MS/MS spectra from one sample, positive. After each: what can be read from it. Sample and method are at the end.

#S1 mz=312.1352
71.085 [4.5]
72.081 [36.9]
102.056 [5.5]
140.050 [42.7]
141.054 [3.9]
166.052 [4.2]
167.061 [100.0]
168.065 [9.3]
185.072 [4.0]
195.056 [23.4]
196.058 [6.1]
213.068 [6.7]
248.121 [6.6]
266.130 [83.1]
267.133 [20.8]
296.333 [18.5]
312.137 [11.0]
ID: [M+H]+ of C17H17N3O3; best candidate, uncertain: CC(C)C(NC(=O)c1cc2c(cn1)[nH]c1ccccc12)C(=O)O. Confidence 0.53. Eluted at 13.7 min.
Chance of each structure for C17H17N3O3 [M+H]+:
CC(C)C(NC(=O)c1cc2c(cn1)[nH]c1ccccc12)C(=O)O: 0.53
not listed: 0.47
Fragment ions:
72.081 C4H10N+
140.050 C10H6N+ (C7H12N2O3 lost)
167.061 C11H7N2+ (C6H11NO3 lost)
195.056 C12H7N2O+ (C5H11NO2 lost)
266.130 C16H16N3O+ (CH2O2 lost)
312.137 C17H18N3O3+ precursor

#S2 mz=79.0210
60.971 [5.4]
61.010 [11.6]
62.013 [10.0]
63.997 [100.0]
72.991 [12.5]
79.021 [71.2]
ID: Likely Dimethyl sulfoxide, C[S+](C)[O-] (C2H6OS, [M+H]+). A better scan would help confirm this. Confidence 0.73. Eluted at 13.8 min.
Chance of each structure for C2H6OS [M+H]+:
Dimethyl sulfoxide, C[S+](C)[O-]: 0.73
not listed: 0.27
Fragment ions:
61.010 C2H5S+ (H2O lost)
79.021 C2H7OS+ precursor

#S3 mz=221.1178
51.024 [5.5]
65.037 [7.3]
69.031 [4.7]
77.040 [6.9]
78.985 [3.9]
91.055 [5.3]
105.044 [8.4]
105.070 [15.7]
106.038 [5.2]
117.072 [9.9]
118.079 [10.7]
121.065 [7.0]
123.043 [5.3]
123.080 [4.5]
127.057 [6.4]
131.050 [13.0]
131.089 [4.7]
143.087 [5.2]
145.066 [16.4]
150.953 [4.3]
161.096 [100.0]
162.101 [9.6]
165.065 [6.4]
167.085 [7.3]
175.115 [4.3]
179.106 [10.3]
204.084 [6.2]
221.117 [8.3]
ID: The ion is C13H17O3+. A better scan would help confirm this. Confidence 0.98. Eluted at 13.3 min.
Fragment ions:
91.055 C7H7+ (C6H10O3 lost)
105.070 C8H9+ (C5H8O3 lost)
118.079 C9H10+•
121.065 C8H9O+ (C5H8O2 lost)
123.080 C8H11O+ (C5H6O2 lost)
131.050 C9H7O+ (C4H10O2 lost)
143.087 C11H11+ (C2H6O3 lost)
145.066 C10H9O+ (C3H8O2 lost)
161.096 C11H13O+ (C2H4O2 lost)
167.085 C13H11+ (3 H2O lost)
179.106 C11H15O2+ (C2H2O lost)
221.117 C13H17O3+ precursor

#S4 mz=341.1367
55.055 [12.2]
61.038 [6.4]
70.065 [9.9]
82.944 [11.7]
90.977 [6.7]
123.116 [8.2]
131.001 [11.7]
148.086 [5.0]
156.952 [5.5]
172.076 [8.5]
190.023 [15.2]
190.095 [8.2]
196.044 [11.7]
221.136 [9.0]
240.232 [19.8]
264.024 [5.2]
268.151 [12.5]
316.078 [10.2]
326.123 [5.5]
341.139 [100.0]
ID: By mass alone: 70.065 C4H8N+, 55.055 C4H7+. Often a marker: 70.065 (proline immonium); isomers are possible. Formula: undetermined. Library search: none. Eluted at 13.5 min.

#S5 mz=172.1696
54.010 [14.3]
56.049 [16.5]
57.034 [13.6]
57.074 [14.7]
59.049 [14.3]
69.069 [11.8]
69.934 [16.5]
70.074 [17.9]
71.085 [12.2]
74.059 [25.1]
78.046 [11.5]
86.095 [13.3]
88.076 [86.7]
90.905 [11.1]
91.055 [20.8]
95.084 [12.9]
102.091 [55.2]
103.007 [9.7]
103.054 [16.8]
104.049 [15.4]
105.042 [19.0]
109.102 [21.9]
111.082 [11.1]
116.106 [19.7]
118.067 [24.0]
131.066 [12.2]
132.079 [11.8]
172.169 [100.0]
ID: Ion C10H22NO+, likely [M+H]+ of C10H21NO; structure open. Confidence 0.82. Eluted at 13.5 min.
Chance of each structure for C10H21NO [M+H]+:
Decanamide, CCCCCCCCCC(N)=O: 0.21
not listed: 0.79
Fragment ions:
56.049 C3H6N+ (C7H16O lost)
57.034 C3H5O+ (C7H17N lost)
59.049 C3H7O+ (C7H15N lost)
69.069 C5H9+ (C5H13NO lost)
71.085 C5H11+ (C5H11NO lost)
74.059 C3H8NO+ (C7H14 lost)
88.076 C4H10NO+ (C6H12 lost)
102.091 C5H12NO+ (C5H10 lost)
109.102 C8H13+ (C2H9NO lost)
116.106 C6H14NO+ (C4H8 lost)
172.169 C10H22NO+ precursor

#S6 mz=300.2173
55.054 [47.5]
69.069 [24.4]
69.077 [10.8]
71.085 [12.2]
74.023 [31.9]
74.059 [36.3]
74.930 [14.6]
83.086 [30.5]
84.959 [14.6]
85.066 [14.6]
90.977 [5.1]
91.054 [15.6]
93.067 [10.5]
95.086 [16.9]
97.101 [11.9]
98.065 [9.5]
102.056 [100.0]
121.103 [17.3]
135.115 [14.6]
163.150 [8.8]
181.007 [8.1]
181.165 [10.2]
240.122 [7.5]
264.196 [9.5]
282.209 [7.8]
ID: Likely 3-hydroxy-C12 homoserine lactone, CCCCCCCCCC(O)CC(=O)NC1CCOC1=O or a close isomer (C16H29NO4, [M+H]+). Likely class: Carboxylic acids and derivatives. Confidence 0.75. Eluted at 13.9 min.
Chance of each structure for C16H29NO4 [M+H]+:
3-hydroxy-C12 homoserine lactone, CCCCCCCCCC(O)CC(=O)NC1CCOC1=O: 0.43
not listed: 0.57
Fragment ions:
55.054 C4H7+
71.085 C5H11+
74.023 C2H4NO2+
74.059 C3H8NO+
83.086 C6H11+
91.054 C7H7+
95.086 C7H11+
97.101 C7H13+
102.056 C4H8NO2+ (C12H22O2 lost)
264.196 C16H26NO2+ (2 H2O lost)

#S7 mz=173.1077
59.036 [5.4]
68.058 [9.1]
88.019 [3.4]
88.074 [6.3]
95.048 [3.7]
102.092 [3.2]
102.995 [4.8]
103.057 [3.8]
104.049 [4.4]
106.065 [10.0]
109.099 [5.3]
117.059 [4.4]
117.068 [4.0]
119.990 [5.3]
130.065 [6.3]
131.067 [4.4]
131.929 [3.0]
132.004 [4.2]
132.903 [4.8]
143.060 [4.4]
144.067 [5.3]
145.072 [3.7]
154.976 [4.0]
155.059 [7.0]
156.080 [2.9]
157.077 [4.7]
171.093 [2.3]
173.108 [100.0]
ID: Tentative composition C11H13N2+. Eluted at 13.5 min.

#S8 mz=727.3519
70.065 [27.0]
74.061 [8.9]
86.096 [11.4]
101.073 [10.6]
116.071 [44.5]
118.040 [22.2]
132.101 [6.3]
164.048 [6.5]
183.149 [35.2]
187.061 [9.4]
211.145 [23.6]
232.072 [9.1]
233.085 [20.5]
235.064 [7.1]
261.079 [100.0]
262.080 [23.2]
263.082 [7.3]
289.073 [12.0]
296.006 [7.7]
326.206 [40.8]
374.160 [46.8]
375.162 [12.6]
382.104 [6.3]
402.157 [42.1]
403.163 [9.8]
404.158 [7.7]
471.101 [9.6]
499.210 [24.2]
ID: By mass alone: 118.040 C6H4N3+, 86.096 C5H12N+, 74.061 C3H8NO+, 70.065 C4H8N+. Often a marker: 70.065 (proline immonium); isomers are possible. Formula: undetermined. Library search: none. Eluted at 13.8 min.

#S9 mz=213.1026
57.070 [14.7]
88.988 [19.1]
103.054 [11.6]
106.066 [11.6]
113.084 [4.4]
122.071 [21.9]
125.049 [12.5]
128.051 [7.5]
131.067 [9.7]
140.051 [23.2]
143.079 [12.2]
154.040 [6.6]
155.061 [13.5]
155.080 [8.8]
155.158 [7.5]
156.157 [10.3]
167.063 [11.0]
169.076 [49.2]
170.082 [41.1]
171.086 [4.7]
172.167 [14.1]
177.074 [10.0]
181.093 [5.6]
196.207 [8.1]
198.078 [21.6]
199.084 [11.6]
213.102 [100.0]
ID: [M+H]+ of C13H12N2O; best candidate, uncertain: Harmine, COc1ccc2c(c1)[nH]c1c(C)nccc12. Eluted at 13.6 min.

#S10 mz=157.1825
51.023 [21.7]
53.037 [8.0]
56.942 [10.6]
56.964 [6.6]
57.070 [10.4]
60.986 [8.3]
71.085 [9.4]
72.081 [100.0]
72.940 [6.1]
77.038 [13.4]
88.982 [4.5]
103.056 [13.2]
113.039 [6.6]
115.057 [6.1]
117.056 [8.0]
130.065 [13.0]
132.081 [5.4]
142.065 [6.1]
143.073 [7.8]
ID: Formula: undetermined. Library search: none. Eluted at 13.6 min.

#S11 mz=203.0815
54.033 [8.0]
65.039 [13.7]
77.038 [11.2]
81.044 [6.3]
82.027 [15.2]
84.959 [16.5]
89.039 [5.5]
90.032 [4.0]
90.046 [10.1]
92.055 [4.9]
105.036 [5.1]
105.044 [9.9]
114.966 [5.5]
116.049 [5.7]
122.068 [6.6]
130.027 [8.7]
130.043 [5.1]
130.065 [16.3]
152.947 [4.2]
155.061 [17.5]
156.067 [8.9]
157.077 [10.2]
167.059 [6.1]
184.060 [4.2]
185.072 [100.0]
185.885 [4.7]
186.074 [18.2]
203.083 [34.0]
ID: [M+H]+ of C11H10N2O2; best candidate, uncertain: Vasicinone, O=c1c2ccccc2nc2n1CCC2O. Eluted at 13.8 min.

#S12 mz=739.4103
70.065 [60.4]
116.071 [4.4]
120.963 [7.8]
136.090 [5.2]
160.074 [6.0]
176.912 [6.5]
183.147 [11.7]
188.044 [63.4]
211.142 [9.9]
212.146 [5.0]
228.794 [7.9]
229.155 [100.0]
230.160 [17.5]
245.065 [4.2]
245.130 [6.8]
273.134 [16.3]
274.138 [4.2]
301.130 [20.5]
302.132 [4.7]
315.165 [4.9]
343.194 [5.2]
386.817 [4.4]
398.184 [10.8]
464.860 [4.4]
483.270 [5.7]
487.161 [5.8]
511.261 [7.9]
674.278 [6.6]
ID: Tentative composition C37H55N8O8+. A better scan would help confirm this. Confidence 0.64. Eluted at 13.4 min.
Fragment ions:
70.065 C4H8N+
116.071 C5H10NO2+
188.044 C7H4N6O+•
229.155 C11H21N2O3+
245.130 C14H17N2O2+
511.261 C21H35N8O7+

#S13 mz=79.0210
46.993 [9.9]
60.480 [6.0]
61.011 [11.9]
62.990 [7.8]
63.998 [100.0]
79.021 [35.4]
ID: Likely Dimethyl sulfoxide, C[S+](C)[O-] (C2H6OS, [M+H]+). Confidence 0.78. Eluted at 13.4 min.
Chance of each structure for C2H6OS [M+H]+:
Dimethyl sulfoxide, C[S+](C)[O-]: 0.78
not listed: 0.22
Fragment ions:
61.011 C2H5S+ (H2O lost)
62.990 CH3OS+ (CH4 lost)
79.021 C2H7OS+ precursor

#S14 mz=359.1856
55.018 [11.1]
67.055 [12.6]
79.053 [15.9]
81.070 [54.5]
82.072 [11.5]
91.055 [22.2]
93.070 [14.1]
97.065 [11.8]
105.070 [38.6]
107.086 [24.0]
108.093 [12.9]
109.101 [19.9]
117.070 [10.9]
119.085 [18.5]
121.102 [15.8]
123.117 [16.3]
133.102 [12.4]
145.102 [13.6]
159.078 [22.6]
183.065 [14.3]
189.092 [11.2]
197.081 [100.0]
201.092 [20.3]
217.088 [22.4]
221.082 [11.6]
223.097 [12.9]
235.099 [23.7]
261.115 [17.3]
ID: Ion C21H27O5+, likely [M+H]+ of C21H26O5; structure open. Confidence 0.84. Eluted at 13.8 min.
Chance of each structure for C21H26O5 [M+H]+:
COC1=C(OC)C(=O)C(CCCCC#CCCCC#CCO)=C(C)C1=O: 0.44
COC1=C(OC)C(=O)C(CCCCCCc2ccc(O)cc2)=C(C)C1=O: 0.06
not listed: 0.50
Fragment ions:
55.018 C3H3O+
67.055 C5H7+
79.053 C6H7+
81.070 C6H9+
91.055 C7H7+
93.070 C7H9+
97.065 C6H9O+
105.070 C8H9+
107.086 C8H11+
109.101 C8H13+
117.070 C9H9+
119.085 C9H11+
121.102 C9H13+
123.117 C9H15+
133.102 C10H13+
145.102 C11H13+
183.065 C9H11O4+ (C12H16O lost)
189.092 C12H13O2+ (C9H14O3 lost)
197.081 C10H13O4+ (C11H14O lost)
201.092 C13H13O2+ (C8H14O3 lost)
223.097 C12H15O4+ (C9H12O lost)

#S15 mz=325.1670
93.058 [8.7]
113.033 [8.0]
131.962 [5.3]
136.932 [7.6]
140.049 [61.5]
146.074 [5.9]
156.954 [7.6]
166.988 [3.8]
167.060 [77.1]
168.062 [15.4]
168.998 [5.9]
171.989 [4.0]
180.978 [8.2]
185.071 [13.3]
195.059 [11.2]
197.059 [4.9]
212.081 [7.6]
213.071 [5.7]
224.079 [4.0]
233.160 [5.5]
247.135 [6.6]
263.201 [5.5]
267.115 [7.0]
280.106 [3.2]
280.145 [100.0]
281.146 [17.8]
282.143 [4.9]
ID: Ion C18H21N4O2+, likely [M+H]+ of C18H20N4O2; structure open. Confidence 0.89. Eluted at 13.5 min.
Fragment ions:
140.049 C10H6N+ (C8H15N3O2 lost)
167.060 C11H7N2+ (C7H14N2O2 lost)
185.071 C11H9N2O+ (C7H12N2O lost)
197.059 C13H9O2+ (C5H12N4 lost)
212.081 C12H10N3O+ (C6H11NO lost)
280.145 C17H18N3O+ (CH3NO lost)

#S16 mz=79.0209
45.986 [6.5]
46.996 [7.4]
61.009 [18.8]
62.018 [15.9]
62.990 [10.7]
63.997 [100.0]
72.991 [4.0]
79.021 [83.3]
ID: Likely Dimethyl sulfoxide, C[S+](C)[O-] (C2H6OS, [M+H]+). Confidence 0.78. Eluted at 13.4 min.
Chance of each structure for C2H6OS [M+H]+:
Dimethyl sulfoxide, C[S+](C)[O-]: 0.78
not listed: 0.22
Fragment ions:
46.996 CH3S+ (CH4O lost)
62.990 CH3OS+ (CH4 lost)
79.021 C2H7OS+ precursor

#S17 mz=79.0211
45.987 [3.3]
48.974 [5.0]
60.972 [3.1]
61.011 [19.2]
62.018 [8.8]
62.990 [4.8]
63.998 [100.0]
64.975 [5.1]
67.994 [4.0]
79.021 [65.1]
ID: Likely Dimethyl sulfoxide, C[S+](C)[O-] (C2H6OS, [M+H]+). Confidence 0.78. Eluted at 13.6 min.
Chance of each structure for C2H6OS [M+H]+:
Dimethyl sulfoxide, C[S+](C)[O-]: 0.78
not listed: 0.22
Fragment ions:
48.974 HOS+ (C2H6 lost)
61.011 C2H5S+ (H2O lost)
62.990 CH3OS+ (CH4 lost)
79.021 C2H7OS+ precursor

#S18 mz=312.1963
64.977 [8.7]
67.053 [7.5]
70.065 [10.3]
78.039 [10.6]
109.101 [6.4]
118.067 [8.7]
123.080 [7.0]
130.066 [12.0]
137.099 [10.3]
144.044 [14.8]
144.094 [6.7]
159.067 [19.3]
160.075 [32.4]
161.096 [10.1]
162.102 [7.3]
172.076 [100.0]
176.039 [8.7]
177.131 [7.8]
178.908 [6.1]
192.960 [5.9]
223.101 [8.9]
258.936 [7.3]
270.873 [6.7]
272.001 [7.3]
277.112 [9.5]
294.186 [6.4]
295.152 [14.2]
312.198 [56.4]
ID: Formula candidates: C20H26NO2+, score 0.86. If right, neutral C20H25NO2, [M+H]+. Under C20H26NO2+: peaks explained: 294.186 C20H24NO+, 172.076 C11H10NO+, 161.096 C11H13O+, 160.075 C10H10NO+, 144.044 C9H6NO+, 130.066 C9H8N+, 123.080 C8H11O+, 109.101 C8H13+, 70.065 C4H8N+, 67.053 C5H7+. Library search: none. Eluted at 13.3 min.

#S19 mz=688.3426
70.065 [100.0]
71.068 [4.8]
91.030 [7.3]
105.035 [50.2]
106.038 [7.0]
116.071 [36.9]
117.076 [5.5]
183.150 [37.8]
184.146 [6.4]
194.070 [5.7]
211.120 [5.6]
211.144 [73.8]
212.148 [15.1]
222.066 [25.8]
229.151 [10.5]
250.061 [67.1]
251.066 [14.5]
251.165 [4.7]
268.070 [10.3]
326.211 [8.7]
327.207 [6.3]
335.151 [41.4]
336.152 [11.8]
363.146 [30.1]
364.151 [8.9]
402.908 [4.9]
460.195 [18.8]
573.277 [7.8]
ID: By mass alone: 116.071 C5H10NO2+, 91.030 C5H3N2+, 70.065 C4H8N+. Often a marker: 70.065 (proline immonium); isomers are possible. Formula: undetermined. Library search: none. Eluted at 13.8 min.

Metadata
Source: Pseudomonas aeruginosa
Instrument: timsTOF Pro
Time: grown to OD600 about 2
Material: bacterial cell pellet
Medium: LB medium
Strain: isolate F2059
Method: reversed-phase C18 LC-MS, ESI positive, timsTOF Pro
Extract: methanol
Study: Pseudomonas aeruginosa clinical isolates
